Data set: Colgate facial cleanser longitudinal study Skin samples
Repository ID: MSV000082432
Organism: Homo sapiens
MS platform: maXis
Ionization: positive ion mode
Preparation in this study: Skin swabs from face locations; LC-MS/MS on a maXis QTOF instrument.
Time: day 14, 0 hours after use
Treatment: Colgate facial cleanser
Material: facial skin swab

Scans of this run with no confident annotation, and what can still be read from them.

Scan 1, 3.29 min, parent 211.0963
195.126 (5), 150.067 (17), 149.060 (100, C9H9O2+ (*CCOC(=O)c1ccccc1)), 147.120 (4), 142.097 (4), 137.095 (4, C9H13O+ (C2H2O3 lost)), 111.083 (5), 109.098 (5), 106.036 (10), 105.033 (32, C7H5O+ benzoyl)
Which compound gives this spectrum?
Likely 2-(2-Hydroxyethoxy)ethyl benzoate, O=C(OCCOCCO)c1ccccc1 (C11H14O4, [M+H]+). Class: Benzene and substituted derivatives.
Candidates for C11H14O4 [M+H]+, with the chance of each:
  2-(2-Hydroxyethoxy)ethyl benzoate, O=C(OCCOCCO)c1ccccc1 75%
  something else 25%

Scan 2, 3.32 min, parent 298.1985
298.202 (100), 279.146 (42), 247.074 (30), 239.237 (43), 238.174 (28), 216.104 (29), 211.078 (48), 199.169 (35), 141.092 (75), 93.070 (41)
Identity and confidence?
Tentative composition C16H28NO4+. A better scan would help confirm this. Much of the strong signal is not assigned to this ion.

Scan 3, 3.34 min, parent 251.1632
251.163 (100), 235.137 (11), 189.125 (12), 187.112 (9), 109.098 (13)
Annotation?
The ion is C15H23O3+. A better scan would help confirm this.

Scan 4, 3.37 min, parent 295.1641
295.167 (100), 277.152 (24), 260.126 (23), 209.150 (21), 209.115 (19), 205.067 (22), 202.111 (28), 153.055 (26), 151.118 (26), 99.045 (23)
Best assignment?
Tentative composition C15H23N2O4+. A better scan would help confirm this.

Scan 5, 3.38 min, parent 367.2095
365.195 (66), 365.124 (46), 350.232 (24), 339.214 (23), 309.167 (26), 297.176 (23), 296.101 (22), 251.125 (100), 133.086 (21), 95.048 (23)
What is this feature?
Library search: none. Formula: undetermined. Precursor loses CO to 339.214.

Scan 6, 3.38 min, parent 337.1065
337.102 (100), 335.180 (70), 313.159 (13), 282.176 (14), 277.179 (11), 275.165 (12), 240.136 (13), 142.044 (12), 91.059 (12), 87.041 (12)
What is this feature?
Tentative composition C18H18NaO5+. Another ion of the same compound would help confirm this.

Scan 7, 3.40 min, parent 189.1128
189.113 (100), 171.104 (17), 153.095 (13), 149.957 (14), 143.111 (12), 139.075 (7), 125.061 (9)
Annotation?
Likely formula C9H16O4 ([M+H]+, ion C9H17O4+).

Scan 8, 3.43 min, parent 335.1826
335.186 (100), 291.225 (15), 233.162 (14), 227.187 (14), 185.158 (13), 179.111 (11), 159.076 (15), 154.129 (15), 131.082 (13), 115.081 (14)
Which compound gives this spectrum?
Tentative composition C19H27O5+. A better scan would help confirm this. Much of the strong signal is not assigned to this ion.

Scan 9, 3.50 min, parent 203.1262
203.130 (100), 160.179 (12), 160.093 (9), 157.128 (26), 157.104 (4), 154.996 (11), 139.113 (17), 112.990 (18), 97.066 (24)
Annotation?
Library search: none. Formula: undetermined.

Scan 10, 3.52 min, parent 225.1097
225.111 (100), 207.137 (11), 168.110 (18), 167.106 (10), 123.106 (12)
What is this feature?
The ion is C10H18NaO4+. Another ion of the same compound would help confirm this.

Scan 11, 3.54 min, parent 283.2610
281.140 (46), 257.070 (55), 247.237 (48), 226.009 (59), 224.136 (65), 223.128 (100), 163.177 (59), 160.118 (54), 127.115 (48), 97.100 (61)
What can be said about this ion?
Tentative composition C18H35O2+. A better scan would help confirm this. Much of the strong signal is not assigned to this ion.

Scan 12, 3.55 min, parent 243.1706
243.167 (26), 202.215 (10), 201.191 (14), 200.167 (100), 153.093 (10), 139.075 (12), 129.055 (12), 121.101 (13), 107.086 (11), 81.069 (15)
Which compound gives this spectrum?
Tentative composition C12H23N2O3+. A better scan would help confirm this.

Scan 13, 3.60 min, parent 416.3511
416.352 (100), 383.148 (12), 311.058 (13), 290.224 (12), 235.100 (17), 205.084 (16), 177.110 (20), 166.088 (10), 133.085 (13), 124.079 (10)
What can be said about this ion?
Tentative composition C27H46NO2+. A better scan would help confirm this.

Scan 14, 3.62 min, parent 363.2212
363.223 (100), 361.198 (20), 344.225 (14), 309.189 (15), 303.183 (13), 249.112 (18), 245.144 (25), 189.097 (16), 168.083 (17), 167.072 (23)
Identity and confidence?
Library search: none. Formula: undetermined. Precursor loses 3 H2O to 309.189.

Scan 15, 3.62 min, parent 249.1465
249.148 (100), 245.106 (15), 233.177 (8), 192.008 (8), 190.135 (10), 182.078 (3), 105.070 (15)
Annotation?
Tentative composition C13H22NaO3+. A better scan would help confirm this.
